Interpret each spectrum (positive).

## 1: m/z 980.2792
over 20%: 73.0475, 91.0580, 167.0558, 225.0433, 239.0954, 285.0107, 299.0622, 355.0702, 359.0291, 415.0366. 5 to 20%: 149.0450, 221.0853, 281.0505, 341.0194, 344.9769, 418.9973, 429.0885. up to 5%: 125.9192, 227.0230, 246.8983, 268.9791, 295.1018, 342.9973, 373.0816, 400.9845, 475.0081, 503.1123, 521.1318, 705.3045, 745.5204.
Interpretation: Reads as siloxane background ion. RT = 63 s

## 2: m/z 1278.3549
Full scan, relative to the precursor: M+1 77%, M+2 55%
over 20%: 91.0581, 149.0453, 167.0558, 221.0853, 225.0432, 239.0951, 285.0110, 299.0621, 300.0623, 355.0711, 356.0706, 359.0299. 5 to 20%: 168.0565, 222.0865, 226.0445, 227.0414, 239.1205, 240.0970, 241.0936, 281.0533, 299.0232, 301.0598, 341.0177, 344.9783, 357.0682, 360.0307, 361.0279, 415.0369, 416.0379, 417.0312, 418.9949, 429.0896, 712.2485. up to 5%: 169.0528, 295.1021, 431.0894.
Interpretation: Reads as siloxane background ion. RT = 64 s

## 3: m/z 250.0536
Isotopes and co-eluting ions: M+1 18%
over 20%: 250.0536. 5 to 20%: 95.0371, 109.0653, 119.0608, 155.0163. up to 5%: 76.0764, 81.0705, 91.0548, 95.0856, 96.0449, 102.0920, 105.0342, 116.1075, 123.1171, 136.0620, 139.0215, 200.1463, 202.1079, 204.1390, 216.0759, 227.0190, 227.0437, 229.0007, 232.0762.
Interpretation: Low-mass fragments fit 109.0653 C7H9O+, 96.0449 C5H6NO+, 91.0548 C7H7+. RT = 67 s

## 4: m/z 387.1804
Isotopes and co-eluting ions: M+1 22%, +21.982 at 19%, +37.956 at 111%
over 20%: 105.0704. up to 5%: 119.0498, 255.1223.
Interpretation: Best ion formula, uncertain: C22H27O6+. RT = 75 s.
Possible structures for C22H26O6 [M+H]+ (probability): Cc1ccc(C2OC3COC(c4ccc(C)cc4)OC3C(C(O)CO)O2)cc1 0.39 | other 0.61

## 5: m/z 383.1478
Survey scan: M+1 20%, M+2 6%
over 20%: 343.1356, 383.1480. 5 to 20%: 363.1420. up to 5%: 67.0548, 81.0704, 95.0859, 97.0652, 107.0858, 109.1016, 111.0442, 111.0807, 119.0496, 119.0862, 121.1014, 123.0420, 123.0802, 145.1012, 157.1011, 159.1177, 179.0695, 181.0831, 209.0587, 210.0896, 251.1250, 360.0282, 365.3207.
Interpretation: Best ion formula, uncertain: C20H24NaO6+. This ion alone may not settle the call. RT = 75 s

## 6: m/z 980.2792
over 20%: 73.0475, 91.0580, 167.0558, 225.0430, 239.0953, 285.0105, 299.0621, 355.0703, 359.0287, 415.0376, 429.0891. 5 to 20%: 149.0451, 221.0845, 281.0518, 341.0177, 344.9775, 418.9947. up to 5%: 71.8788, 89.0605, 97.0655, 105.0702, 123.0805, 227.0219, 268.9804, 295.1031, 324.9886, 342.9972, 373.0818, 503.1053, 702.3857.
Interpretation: Reads as siloxane background ion. RT = 81 s

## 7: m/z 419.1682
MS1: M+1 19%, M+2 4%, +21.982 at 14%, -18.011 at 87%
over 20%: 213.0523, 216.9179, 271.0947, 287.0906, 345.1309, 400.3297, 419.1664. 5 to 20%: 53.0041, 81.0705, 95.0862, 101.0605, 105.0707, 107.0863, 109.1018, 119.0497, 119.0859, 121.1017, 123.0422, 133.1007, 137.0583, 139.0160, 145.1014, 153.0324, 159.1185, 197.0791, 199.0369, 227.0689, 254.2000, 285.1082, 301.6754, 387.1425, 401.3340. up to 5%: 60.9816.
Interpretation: Low-mass fragments fit 109.1018 C8H13+, 105.0707 C8H9+, 95.0862 C7H11+. RT = 84 s

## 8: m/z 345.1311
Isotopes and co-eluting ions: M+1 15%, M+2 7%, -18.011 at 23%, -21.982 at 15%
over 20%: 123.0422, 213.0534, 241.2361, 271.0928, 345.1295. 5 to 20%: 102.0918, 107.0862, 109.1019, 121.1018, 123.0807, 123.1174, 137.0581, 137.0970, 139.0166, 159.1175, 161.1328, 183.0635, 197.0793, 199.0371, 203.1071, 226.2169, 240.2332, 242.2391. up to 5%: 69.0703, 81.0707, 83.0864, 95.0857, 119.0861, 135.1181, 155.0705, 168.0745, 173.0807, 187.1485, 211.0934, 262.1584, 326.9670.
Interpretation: Low-mass fragments fit 159.1175 C12H15+, 109.1019 C8H13+, 102.0918 C5H12NO+. RT = 85 s

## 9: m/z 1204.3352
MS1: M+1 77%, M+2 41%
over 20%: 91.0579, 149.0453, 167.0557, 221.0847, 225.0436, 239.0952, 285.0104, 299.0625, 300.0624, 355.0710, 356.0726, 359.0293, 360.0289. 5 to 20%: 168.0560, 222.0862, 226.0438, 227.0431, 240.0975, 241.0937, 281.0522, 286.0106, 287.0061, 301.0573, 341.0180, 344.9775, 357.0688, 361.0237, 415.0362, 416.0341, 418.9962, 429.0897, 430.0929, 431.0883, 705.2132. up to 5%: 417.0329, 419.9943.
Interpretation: Low-mass fragments fit 168.0560 C10H6N3+, 149.0453 C5H9O5+. RT = 85 s

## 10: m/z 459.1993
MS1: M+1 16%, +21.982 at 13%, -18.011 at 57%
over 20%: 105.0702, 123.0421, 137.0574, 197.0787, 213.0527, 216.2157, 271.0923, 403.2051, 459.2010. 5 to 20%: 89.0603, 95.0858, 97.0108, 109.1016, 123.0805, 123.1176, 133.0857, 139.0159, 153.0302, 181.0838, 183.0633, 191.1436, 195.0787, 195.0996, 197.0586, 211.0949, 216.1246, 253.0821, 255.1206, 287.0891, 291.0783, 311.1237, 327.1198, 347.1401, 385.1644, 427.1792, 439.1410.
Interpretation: Best ion formula, uncertain: C23H32NaO8+. A better scan would help confirm this. RT = 86 s

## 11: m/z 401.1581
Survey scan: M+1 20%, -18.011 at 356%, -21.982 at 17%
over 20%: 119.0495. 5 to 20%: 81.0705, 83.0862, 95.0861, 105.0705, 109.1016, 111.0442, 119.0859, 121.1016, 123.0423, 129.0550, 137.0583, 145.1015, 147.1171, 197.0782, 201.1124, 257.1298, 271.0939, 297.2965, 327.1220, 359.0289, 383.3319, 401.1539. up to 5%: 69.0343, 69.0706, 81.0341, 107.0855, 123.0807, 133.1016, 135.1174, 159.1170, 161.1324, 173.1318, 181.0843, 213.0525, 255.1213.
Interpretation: Best ion formula, uncertain: C20H26NaO7+. A better scan would help confirm this. RT = 86 s

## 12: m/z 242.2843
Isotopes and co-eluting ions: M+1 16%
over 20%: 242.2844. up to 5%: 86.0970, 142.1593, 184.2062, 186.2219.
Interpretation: Neutral losses: C4H8 to 186.2219. Tentatively Tetrabutylammonium, CCCC[N+](CCCC)(CCCC)CCCC (C16H36N, [M]+). Likely class: Organonitrogen compounds. RT = 86 s.
Possible structures for C16H36N [M]+ (probability): Tetrabutylammonium, CCCC[N+](CCCC)(CCCC)CCCC 0.63 | other 0.37

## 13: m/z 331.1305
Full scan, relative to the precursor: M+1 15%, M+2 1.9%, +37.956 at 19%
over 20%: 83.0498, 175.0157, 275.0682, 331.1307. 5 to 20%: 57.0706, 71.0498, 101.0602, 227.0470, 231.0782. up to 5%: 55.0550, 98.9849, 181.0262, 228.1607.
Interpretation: Neutral losses: C4H8 to 275.0682. Low-mass fragments fit 101.0602 C5H9O2+, 83.0498 C5H7O+, 71.0498 C4H7O+. Candidate ion formulas, none certain: C15H24O6P+ (98% of fragment height); C20H20NaO3+ (98% of fragment height). The first would be C15H23O6P as [M+H]+. RT = 89 s

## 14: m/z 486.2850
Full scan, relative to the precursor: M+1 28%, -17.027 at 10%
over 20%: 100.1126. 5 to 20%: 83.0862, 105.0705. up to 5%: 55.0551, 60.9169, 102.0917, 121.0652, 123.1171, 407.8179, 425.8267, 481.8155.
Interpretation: Low-mass fragments fit 105.0705 C8H9+, 100.1126 C6H14N+, 83.0862 C6H11+. Candidate ion formulas, none certain: C28H40NO6+ (80% of fragment height); C21H45NO9P+ (80% of fragment height). RT = 91 s

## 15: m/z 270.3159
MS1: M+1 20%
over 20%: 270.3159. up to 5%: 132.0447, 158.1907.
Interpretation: Ion formula C18H40N+; adduct and structure open. A better scan would help confirm this. RT = 92 s

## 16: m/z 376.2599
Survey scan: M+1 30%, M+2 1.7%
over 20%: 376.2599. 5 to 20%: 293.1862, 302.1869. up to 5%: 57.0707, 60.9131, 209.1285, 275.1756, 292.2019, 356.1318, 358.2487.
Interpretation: Likely CC(C)(C)C(=O)Nc1cc(NC(=O)C(C)(C)C)cc(NC(=O)C(C)(C)C)c1 (C21H33N3O3, [M+H]+). Likely class: Benzene and substituted derivatives. RT = 94 s.
Possible structures for C21H33N3O3 [M+H]+ (probability): CC(C)(C)C(=O)Nc1cc(NC(=O)C(C)(C)C)cc(NC(=O)C(C)(C)C)c1 0.76 | other 0.24

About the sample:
Organism or sample type: Danio rerio
Acquired on: Thermo Q Exactive HF-X Orbitrap
Sample metadata: genotype: tango2 mutant; time: 4 weeks; method: reversed phase C18, positive/negative switching, lipidomics; material: muscle; chromatography: Reversed phase; ACQUITY UPLC BEH C18 (100 x 2.1mm,1.7um)
Title: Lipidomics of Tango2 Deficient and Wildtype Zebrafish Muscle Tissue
